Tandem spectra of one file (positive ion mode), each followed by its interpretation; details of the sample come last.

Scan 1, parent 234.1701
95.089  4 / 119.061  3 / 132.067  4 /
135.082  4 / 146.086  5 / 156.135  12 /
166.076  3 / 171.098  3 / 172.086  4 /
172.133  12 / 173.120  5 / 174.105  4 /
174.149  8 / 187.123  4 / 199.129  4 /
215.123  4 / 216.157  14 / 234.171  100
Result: Tentative composition C11H24NO4+. This ion alone may not settle the call. Retention 2.1 min.

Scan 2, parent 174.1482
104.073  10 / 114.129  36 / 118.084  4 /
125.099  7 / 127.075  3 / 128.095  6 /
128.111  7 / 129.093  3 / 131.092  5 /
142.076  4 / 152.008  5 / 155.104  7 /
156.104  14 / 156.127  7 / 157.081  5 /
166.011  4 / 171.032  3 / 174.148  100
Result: Ion C9H20NO2+, likely [M+H]+ of C9H19NO2; structure open. Retention 2.1 min.

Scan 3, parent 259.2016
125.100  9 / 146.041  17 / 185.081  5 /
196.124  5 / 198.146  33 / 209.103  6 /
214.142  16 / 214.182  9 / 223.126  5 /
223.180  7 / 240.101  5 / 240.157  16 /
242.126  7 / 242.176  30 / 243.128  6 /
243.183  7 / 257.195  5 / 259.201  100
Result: Ion formula C13H27N2O3+; adduct and structure open. This scan alone may not settle the call. Retention 2.3 min.

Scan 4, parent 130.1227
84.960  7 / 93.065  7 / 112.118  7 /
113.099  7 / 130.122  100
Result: Tentative composition C7H16NO+. Retention 1.5 min.

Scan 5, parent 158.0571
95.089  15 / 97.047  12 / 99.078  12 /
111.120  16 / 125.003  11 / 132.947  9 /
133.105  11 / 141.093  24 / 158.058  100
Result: Tentative composition C8H9NNaO+. This ion alone may not settle the call. Retention 1.9 min.

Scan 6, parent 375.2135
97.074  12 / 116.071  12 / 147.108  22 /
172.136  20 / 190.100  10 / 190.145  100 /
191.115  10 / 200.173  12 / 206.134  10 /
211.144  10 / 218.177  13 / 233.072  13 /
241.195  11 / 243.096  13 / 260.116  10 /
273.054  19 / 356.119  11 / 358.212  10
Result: Precursor loses C8H13NO5 to 172.136. By mass alone: 116.071 C5H10NO2+. No confident formula. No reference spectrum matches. Retention 2.0 min.

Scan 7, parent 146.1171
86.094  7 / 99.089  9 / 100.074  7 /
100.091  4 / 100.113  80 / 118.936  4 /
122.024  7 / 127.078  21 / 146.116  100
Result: Precursor loses CH2O2 to 100.113. By mass alone: 100.113 C6H14N+. Ranked ion formulas (unconfirmed): C7H16NO2+ (score 0.25, explains 30%). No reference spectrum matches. Retention 0.8 min.

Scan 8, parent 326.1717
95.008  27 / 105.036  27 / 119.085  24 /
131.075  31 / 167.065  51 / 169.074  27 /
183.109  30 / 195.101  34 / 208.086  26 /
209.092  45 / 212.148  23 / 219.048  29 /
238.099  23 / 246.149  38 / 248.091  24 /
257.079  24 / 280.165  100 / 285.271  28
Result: Precursor loses CH2O2 to 280.165. Ranked ion formulas (unconfirmed): C15H24N3O5+ (score 0.13, explains 58%). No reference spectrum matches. Retention 2.1 min.

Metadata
Species: Homo sapiens
Mass spectrometer: maXis
Preparation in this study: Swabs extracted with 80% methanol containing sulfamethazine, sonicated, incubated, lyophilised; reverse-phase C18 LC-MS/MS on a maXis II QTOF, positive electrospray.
Treatment: decomposition of donor body outdoors
Extract: 80% methanol
Method: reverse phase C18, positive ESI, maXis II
Clinical group: deceased
Material: skin swab
Title: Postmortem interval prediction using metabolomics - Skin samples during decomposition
